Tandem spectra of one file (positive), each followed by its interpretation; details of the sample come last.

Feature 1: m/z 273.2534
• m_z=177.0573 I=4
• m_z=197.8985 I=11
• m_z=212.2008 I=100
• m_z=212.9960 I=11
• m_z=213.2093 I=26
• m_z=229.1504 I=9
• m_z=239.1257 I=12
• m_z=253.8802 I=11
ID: Best ion formula, uncertain: C15H33N2O2+. Estimated probability 0.64. Elutes at 4.6 min.
Annotated peaks: 212.2008: C13H26NO+ loss of C2H7NO

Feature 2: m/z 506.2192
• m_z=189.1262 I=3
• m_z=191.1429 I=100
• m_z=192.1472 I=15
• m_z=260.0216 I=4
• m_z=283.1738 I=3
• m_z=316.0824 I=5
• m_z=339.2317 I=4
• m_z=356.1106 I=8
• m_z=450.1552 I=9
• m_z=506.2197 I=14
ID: Best ion formula, uncertain: C30H36NO2S2+. Estimated probability 0.58. Elutes at 8.6 min.
Annotated peaks: 191.1429: C13H19O+; 316.0824: C17H18NOS2+ loss of C13H18O; 356.1106: C23H18NOS+ loss of C7H18OS; 450.1552: C26H28NO2S2+ loss of C4H8; 506.2197: precursor

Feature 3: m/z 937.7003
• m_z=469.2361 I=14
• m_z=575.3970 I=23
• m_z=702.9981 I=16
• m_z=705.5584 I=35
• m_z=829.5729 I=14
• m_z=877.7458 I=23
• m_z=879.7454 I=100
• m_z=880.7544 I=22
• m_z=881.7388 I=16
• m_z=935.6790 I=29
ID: Best ion formula, uncertain: C53H98N2O9P+. Much of the strong signal is not assigned to this ion. Elutes at 11.2 min.

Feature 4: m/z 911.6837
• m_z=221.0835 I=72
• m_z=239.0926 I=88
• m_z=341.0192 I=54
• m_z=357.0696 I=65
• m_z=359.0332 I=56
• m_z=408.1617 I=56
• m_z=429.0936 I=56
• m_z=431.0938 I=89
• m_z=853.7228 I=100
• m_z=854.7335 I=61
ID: Best ion formula, uncertain: C51H96N2O9P+. Elutes at 11.5 min.

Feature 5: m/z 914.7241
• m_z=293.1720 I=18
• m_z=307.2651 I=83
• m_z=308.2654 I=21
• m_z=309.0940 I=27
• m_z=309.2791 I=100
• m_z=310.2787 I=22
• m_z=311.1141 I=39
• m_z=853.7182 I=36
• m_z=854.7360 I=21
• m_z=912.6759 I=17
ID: Best ion formula, uncertain: C59H96NO6+. Elutes at 11.7 min.

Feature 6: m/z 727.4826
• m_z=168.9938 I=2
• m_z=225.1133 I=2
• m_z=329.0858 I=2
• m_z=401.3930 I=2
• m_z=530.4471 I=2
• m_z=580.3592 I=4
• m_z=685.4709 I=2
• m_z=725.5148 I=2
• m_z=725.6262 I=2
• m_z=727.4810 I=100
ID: Mass differences fit C2H2O to 685.4709. No formula scored well. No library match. Elutes at 11.7 min.

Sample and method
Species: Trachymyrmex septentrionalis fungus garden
MS platform: maXis
Extract: dichloromethane/methanol
Material: fungus garden
Method: C18 reversed phase, ESI, maXis Q-TOF
Data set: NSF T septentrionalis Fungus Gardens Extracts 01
